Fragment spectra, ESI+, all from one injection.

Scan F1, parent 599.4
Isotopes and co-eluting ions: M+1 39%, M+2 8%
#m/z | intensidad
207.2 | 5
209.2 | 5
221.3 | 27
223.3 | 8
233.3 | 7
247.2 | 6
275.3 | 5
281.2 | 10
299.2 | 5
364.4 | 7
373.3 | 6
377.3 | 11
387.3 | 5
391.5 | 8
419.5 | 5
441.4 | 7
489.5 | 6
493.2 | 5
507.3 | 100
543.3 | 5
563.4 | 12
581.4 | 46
Best ion formula, uncertain: C40H55O4+. The call may need more than this one scan. It comes off at 53.5 min. Energy setting: 35.

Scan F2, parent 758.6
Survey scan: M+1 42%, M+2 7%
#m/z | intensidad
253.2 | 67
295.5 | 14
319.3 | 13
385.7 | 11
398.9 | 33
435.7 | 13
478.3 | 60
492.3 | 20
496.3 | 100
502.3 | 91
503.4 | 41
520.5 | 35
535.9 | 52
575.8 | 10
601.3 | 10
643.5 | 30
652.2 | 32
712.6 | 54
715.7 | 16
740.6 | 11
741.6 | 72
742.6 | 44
Best ion formula, uncertain: C42H81NO8P+. The call may need more than this one scan. It comes off at 53.5 min. Energy setting: 35.

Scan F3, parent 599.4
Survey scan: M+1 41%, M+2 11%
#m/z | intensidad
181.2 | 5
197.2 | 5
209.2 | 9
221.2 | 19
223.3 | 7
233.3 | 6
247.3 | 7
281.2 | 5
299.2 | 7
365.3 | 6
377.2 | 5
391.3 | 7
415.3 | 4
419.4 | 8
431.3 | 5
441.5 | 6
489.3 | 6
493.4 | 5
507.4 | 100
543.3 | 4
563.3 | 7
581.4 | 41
Best ion formula, uncertain: C40H55O4+. The call may need more than this one scan. It comes off at 53.6 min. Energy setting: 35.

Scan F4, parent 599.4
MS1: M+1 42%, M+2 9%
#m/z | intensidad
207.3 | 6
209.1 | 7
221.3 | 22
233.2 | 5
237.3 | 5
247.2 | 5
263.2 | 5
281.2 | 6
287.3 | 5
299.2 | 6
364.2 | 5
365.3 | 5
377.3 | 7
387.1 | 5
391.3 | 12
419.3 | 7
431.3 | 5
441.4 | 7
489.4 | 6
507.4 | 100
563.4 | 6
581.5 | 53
Best ion formula, uncertain: C40H55O4+. The call may need more than this one scan. It comes off at 53.6 min. Energy setting: 35.

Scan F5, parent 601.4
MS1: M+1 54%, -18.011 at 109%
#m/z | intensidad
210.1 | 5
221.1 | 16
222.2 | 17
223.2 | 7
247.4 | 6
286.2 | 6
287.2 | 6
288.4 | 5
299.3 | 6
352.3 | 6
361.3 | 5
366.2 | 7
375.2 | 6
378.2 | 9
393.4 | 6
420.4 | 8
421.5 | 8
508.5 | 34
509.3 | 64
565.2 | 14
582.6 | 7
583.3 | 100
Best ion formula, uncertain: C40H57O4+. The call may need more than this one scan. It comes off at 53.6 min. Energy setting: 35.

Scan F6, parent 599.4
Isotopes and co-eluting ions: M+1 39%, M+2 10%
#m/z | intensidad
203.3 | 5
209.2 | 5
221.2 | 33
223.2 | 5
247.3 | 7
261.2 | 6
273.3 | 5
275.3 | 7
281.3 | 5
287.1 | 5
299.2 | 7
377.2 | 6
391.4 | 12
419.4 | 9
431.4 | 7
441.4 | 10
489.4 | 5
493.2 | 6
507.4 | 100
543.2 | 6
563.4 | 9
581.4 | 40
Best ion formula, uncertain: C40H55O4+. The call may need more than this one scan. It comes off at 53.6 min. Energy setting: 35.

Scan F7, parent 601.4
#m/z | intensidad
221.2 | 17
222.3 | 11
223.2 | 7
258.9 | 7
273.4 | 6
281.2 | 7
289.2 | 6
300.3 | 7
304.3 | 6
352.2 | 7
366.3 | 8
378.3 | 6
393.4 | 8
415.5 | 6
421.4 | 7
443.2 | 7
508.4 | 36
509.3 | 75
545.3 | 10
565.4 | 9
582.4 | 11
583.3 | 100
Best ion formula, uncertain: C40H57O4+. The call may need more than this one scan. The spectrum may be mixed. It comes off at 53.6 min. Energy setting: 35.

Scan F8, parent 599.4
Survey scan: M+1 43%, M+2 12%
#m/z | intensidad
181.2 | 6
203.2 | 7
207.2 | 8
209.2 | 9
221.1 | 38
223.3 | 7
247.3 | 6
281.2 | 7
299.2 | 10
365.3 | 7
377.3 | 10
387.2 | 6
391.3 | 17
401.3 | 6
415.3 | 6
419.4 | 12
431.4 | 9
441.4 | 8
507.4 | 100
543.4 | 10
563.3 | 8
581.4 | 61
Best ion formula, uncertain: C40H55O4+. The call may need more than this one scan. It comes off at 53.7 min. Energy setting: 35.

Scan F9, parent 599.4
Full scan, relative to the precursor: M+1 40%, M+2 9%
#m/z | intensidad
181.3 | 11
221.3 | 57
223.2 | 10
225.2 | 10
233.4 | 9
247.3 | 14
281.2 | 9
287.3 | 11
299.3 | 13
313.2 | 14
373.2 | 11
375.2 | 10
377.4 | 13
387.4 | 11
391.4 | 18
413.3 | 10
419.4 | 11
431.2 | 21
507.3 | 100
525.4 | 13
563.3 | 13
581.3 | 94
Best ion formula, uncertain: C40H55O4+. The call may need more than this one scan. It comes off at 53.7 min. Energy setting: 35.

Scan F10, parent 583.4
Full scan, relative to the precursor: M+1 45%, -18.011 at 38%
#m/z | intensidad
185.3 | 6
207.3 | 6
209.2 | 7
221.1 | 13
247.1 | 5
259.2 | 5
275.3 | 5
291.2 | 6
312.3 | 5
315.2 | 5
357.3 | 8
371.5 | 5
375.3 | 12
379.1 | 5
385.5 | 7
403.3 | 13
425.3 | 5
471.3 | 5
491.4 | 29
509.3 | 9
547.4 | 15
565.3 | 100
Best ion formula, uncertain: C40H55O3+. The call may need more than this one scan. It comes off at 53.7 min. Energy setting: 35.

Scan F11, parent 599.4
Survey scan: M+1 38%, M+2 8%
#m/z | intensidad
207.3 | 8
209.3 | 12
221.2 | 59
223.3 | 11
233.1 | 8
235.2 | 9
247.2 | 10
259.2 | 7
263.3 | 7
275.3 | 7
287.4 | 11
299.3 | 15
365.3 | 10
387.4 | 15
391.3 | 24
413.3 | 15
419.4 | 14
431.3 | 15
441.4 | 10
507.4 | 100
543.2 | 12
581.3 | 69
Best ion formula, uncertain: C40H55O4+. The call may need more than this one scan. It comes off at 53.7 min. Energy setting: 35.

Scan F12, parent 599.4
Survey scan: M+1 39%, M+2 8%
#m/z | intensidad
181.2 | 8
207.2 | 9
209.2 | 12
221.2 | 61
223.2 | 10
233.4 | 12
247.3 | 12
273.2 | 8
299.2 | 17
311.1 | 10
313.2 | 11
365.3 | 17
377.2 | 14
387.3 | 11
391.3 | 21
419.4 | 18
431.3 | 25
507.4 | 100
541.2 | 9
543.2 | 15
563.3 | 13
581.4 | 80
Best ion formula, uncertain: C40H55O4+. The call may need more than this one scan. It comes off at 53.7 min. Energy setting: 35.

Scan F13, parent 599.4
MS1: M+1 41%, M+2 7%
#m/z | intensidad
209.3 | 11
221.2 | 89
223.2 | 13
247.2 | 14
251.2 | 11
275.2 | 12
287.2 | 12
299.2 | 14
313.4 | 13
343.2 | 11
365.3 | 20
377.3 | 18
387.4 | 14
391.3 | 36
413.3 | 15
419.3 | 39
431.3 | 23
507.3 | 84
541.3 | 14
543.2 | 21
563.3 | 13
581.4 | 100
Best ion formula, uncertain: C40H55O4+. The call may need more than this one scan. It comes off at 53.8 min. Energy setting: 35.

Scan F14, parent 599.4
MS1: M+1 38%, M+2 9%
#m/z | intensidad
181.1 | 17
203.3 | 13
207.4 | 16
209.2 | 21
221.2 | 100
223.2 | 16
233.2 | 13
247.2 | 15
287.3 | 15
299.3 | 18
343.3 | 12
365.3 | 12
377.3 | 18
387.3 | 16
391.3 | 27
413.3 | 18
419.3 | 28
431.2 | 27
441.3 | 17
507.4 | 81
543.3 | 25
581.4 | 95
Best ion formula, uncertain: C40H55O4+. The call may need more than this one scan. It comes off at 53.8 min. Energy setting: 35.

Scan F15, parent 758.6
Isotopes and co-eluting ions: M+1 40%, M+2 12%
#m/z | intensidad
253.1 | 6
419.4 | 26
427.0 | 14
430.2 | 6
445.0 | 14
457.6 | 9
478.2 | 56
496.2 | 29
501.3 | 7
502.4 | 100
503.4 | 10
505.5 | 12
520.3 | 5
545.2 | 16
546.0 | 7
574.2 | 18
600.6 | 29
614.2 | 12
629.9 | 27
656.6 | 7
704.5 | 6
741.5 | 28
Best ion formula, uncertain: C42H81NO8P+. The call may need more than this one scan. It comes off at 53.8 min. Energy setting: 35.

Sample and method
Source given for the study: Spinacia oleracea
Mass spectrometer: LTQ-FT (Thermo Fisher Scientific)
Sample metadata: organism: Spinacia oleracea; tissue: leaf; cultivar: Kurohaminstarland
Project: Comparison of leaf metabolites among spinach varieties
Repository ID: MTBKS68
